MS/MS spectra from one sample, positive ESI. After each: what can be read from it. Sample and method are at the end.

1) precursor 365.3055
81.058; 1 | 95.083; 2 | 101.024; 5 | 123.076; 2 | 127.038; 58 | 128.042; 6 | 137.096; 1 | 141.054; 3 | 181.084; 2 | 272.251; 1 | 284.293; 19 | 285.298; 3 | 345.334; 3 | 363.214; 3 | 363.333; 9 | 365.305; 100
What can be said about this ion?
Best ion formula, uncertain: C23H41O3+. (p = 0.73). Retention time: 8.6 min.
Chance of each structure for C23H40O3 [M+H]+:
  4-hydroxy-6-(11-methylheptadecyl)-pyran-2-one, CCCCCCC(C)CCCCCCCCCCc1cc(O)cc(=O)o1 (0.25)
  4-hydroxy-5-methyl-6-heptadecylpyran-2-one, CCCCCCCCCCCCCCCCCc1oc(=O)cc(O)c1C (0.07)
  something else (0.68)
Peaks:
  365.305 = precursor
  141.054 = C7H9O3+
  127.038 = C6H7O3+
  101.024 = C4H5O3+

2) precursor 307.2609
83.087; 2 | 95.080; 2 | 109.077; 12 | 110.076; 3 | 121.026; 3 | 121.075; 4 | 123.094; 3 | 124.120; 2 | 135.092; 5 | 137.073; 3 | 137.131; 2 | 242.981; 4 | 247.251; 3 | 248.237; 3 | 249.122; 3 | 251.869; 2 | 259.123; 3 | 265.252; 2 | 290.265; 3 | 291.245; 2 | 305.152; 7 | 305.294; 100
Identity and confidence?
The ion is C18H36NaO2+. This ion alone may not settle the call. Much of the strong signal is not assigned to this ion. Retention time: 8.6 min.

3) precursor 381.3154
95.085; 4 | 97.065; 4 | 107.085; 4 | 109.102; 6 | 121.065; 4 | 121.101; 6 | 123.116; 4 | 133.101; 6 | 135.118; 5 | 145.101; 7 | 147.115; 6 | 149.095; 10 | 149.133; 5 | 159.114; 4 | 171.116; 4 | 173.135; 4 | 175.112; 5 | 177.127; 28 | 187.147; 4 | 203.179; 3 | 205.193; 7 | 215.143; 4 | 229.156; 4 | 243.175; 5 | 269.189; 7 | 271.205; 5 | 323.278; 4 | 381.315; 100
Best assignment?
[M+H]+ of C27H40O; best candidate, uncertain: CC(C)=CCCC(C)C1CCC2C3C=CC4=CC(=O)CCC4(C)C3CCC12C. Class: Steroids and steroid derivatives. (p = 0.54). Retention time: 8.7 min.
Chance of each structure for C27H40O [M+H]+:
  CC(C)=CCCC(C)C1CCC2C3C=CC4=CC(=O)CCC4(C)C3CCC12C (0.54)
  something else (0.46)
Peaks:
  381.315 = precursor
  271.205 = C19H27O+
  269.189 = C19H25O+
  243.175 = C17H23O+
  229.156 = C16H21O+
  215.143 = C15H19O+
  205.193 = C15H25+
  203.179 = C15H23+
  187.147 = C14H19+
  177.127 = C12H17O+
  175.112 = C12H15O+
  171.116 = C13H15+
  149.133 = C11H17+
  149.095 = C10H13O+
  147.115 = C11H15+
  145.101 = C11H13+
  135.118 = C10H15+
  133.101 = C10H13+
  123.116 = C9H15+
  121.101 = C9H13+
  121.065 = C8H9O+
  109.102 = C8H13+
  107.085 = C8H11+
  97.065 = C6H9O+
  95.085 = C7H11+

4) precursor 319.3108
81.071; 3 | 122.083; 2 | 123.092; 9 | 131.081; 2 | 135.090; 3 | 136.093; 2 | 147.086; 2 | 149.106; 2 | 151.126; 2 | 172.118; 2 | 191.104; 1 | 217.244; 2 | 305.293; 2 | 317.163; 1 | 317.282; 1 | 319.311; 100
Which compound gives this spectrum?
[M]+ of C21H39N2; a weak lead is N,N-dimethyl-1-tetradecylpyridin-1-ium-4-amine, CCCCCCCCCCCCCC[n+]1ccc(N(C)C)cc1 or something close to it. A better scan would help confirm this. (p = 0.67). Retention time: 8.7 min.
Chance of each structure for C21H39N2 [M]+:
  N,N-dimethyl-1-tetradecylpyridin-1-ium-4-amine, CCCCCCCCCCCCCC[n+]1ccc(N(C)C)cc1 (0.67)
  something else (0.33)
Peaks:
  319.311 = precursor
  305.293 = C20H37N2+ (CH2 lost)
  149.106 = C9H13N2+
  135.090 = C8H11N2+
  123.092 = C7H11N2+
  81.071 = C6H9+

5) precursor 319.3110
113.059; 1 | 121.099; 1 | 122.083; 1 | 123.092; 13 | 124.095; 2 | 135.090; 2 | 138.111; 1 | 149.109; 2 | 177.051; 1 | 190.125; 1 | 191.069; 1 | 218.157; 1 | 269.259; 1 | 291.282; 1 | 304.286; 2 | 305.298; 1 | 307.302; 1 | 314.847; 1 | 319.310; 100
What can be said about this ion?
[M]+ of C21H39N2; a weak lead is N,N-dimethyl-1-tetradecylpyridin-1-ium-4-amine, CCCCCCCCCCCCCC[n+]1ccc(N(C)C)cc1 or something close to it. (p = 0.70). Retention time: 8.8 min.
Chance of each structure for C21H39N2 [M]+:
  N,N-dimethyl-1-tetradecylpyridin-1-ium-4-amine, CCCCCCCCCCCCCC[n+]1ccc(N(C)C)cc1 (0.70)
  something else (0.30)
Peaks:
  319.310 = precursor
  305.298 = C20H37N2+ (CH2 lost)
  291.282 = C19H35N2+ (C2H4 lost)
  149.109 = C9H13N2+
  135.090 = C8H11N2+
  123.092 = C7H11N2+

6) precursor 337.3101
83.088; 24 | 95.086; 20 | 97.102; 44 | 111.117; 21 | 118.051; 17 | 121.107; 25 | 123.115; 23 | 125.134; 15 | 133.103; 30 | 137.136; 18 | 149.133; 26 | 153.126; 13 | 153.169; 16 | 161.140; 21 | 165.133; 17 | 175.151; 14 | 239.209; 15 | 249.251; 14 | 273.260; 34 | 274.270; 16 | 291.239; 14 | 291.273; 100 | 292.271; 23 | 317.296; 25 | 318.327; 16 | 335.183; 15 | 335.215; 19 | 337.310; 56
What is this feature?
Best ion formula, uncertain: C22H41O2+. Retention time: 8.8 min.

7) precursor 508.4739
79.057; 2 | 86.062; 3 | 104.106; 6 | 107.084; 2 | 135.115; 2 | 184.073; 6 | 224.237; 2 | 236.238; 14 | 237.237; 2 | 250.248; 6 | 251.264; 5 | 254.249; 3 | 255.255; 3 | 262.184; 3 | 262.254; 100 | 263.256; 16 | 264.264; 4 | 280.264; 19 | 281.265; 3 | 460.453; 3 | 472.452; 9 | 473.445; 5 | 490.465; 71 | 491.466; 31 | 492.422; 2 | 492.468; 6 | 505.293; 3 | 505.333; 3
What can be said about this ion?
Tentatively the lipid Cer 32:2;O2 (C32H61NO3, [M+H]+). (p = 0.64). Retention time: 8.8 min.
Peaks:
  490.465 = C32H60NO2+ (H2O lost)
  472.452 = C32H58NO+ (2 H2O lost)
  280.264 = C18H34NO+
  262.254 = C18H32N+
  236.238 = C16H30N+
  104.106 = C5H14NO+

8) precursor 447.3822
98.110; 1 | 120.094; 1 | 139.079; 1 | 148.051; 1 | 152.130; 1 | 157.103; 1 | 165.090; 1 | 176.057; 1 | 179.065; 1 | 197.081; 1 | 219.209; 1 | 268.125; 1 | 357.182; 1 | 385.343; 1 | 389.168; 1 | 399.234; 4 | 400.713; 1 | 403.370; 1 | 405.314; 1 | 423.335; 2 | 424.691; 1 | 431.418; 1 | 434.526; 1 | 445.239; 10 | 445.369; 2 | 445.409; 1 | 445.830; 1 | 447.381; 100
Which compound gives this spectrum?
Best ion formula, uncertain: C29H51O3+. A better scan would help confirm this. Retention time: 8.8 min.

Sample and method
Species: Homo sapiens
MS platform: impact
Material: feces
Method: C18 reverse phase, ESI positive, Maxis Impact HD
Time: day 2
Extract: ethanol-water (9:1)
Clinical group: healthy
Data set: Malawi Legume Study
Tags: Stool, metabolomics
